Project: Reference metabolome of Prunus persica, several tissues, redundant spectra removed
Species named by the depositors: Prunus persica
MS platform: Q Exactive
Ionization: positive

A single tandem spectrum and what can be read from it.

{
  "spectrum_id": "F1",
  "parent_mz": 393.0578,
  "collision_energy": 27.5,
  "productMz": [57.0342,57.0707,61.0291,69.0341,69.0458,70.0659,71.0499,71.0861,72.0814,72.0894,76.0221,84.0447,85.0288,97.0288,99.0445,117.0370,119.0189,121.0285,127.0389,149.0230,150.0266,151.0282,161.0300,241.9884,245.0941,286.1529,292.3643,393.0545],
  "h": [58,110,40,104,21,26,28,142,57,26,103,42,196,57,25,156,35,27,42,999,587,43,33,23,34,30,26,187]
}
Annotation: Low-mass fragments fit 97.0288 C5H5O2+, 85.0288 C4H5O2+, 72.0814 C4H10N+, 71.0861 C5H11+, 69.0341 C4H5O+. Formula: undetermined. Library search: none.
